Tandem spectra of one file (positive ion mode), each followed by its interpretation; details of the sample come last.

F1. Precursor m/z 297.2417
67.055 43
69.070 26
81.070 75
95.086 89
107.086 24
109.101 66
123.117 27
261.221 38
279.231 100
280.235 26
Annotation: Mass differences fit H2O to 279.231, 2 H2O to 261.221. A weak lead: FA 18:1;O2, C18H34O4, [M+H-H2O]+. Confidence 0.55. tR 3.7 min.

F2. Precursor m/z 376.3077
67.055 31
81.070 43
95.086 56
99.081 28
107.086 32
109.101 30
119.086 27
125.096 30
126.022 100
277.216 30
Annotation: Ion C20H42NO5+, likely [M+NH4]+ of C20H38O5; structure open. This scan alone may not settle the call. Confidence 0.79. tR 3.8 min.

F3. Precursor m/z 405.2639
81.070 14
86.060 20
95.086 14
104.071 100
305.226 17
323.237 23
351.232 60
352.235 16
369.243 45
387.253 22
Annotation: Mass differences fit H2O to 387.253, 2 H2O to 369.243, 3 H2O to 351.232. The ion is C24H37O5+. Class: Steroids and steroid derivatives. Confidence 1.00. tR 3.8 min.

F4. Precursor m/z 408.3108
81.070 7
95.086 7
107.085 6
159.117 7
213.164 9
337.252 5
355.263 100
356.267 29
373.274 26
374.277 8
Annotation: Mass differences fit H2O + NH3 to 373.274. Tentatively 7alpha-hydroxy-3-oxo-5beta-cholan-24-oate, CC(CCC(=O)O)C1CCC2C3C(O)CC4CC(=O)CCC4(C)C3CCC12C or a related isomer (C24H38O4, [M+NH4]+). Class: Steroids and steroid derivatives. Confidence 0.69. tR 3.7 min.
Possible structures for C24H38O4 [M+NH4]+ (probability): Apocholic acid, CC(CCC(=O)O)C1CCC2=C3CCC4CC(O)CCC4(C)C3CC(O)C21C: 30% | 7alpha-hydroxy-3-oxo-5beta-cholan-24-oate, CC(CCC(=O)O)C1CCC2C3C(O)CC4CC(=O)CCC4(C)C3CCC12C: 12% | something else: 58%

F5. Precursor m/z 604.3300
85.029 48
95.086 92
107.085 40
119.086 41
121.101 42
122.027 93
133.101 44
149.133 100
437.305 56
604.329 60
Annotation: Tentative composition C33H50NO7S+. Confidence 0.65. tR 3.8 min.

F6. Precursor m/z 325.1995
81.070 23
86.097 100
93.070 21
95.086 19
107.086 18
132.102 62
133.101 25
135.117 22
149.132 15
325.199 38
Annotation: Low-mass fragments fit 149.132 C11H17+, 135.117 C10H15+, 133.101 C10H13+, 107.086 C8H11+, 95.086 C7H11+, 93.070 C7H9+, 86.097 C5H12N+, 81.070 C6H9+. Possible markers: 86.097 (leucine or isoleucine immonium). tR 3.9 min.

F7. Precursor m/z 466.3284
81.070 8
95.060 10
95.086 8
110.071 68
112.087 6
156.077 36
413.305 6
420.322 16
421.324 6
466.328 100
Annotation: Mass differences fit CH2O2 to 420.322. Tentative composition C25H44N3O5+. Confidence 0.53. tR 3.8 min.
Possible structures for C25H43N3O5 [M+H]+ (probability): O=C(O)CCCCCCCCCCCCCCCCCC(=O)NC(Cc1cnc[nH]1)C(=O)O (in silico): 10% | something else: 90%

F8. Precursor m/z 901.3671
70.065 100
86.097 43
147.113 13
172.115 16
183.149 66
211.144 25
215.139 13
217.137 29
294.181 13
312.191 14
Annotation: Ion C48H54N4NaO12+, likely [M+Na]+ of C48H54N4O12; structure open. Another ion of the same compound would help confirm this. Confidence 0.78. tR 3.8 min.

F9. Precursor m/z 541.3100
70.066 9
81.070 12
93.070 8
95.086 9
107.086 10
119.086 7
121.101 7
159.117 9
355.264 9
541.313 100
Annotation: Low-mass fragments fit 159.117 C12H15+, 119.086 C9H11+, 107.086 C8H11+, 95.086 C7H11+, 93.070 C7H9+, 81.070 C6H9+, 70.066 C4H8N+. Possible markers: 70.066 (proline immonium). Ranked ion formulas (unconfirmed): C31H45N2O4S+, score 0.09. tR 3.8 min.

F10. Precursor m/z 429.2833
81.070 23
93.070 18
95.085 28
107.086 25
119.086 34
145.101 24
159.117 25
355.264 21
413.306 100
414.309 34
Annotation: Tentative composition C21H42NaO7+. Another ion of the same compound would help confirm this. Confidence 0.53. tR 3.9 min.

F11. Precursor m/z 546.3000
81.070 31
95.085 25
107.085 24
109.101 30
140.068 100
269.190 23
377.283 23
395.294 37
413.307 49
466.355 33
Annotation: Low-mass fragments fit 109.101 C8H13+, 107.085 C8H11+, 95.085 C7H11+, 81.070 C6H9+. tR 3.8 min.

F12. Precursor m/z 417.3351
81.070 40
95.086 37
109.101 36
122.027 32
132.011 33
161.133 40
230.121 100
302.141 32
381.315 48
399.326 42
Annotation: Mass differences fit H2O to 399.326, 2 H2O to 381.315. The ion is C27H45O3+. Class: Steroids and steroid derivatives. Confidence 0.99. tR 3.9 min.

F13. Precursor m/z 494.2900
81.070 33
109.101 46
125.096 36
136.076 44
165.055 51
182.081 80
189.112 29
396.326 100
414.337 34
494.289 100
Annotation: Low-mass fragments fit 109.101 C8H13+, 81.070 C6H9+. Ranked ion formulas (unconfirmed): C27H44NO5S+, score 0.23. tR 3.8 min.

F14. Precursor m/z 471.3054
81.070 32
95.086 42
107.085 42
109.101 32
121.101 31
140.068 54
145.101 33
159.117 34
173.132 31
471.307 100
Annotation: Low-mass fragments fit 173.132 C13H17+, 159.117 C12H15+, 145.101 C11H13+, 109.101 C8H13+, 107.085 C8H11+, 95.086 C7H11+, 81.070 C6H9+. tR 3.8 min.

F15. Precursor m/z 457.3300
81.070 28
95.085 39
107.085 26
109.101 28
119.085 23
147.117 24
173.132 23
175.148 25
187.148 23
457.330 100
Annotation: Low-mass fragments fit 147.117 C11H15+, 119.085 C9H11+, 109.101 C8H13+, 107.085 C8H11+, 95.085 C7H11+, 81.070 C6H9+. Ranked ion formulas (unconfirmed): C24H45N2O6+, score 0.10. tR 3.8 min.

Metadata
Organism: Mus musculus
Instrument: Q Exactive
Study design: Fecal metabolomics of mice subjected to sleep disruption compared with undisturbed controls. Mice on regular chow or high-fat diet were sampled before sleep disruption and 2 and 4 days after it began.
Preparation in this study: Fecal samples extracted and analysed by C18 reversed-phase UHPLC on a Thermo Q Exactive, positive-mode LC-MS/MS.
Medium: regular chow diet
Time: before sleep disruption
Material: feces
Method: C18 RP UHPLC, Q Exactive, positive mode
Strain: C57BL/6N
Latitude and longitude as deposited: 42.06 N, 87.67 W
Treatment: control (no sleep disruption)
Title: ONR MouseStudy
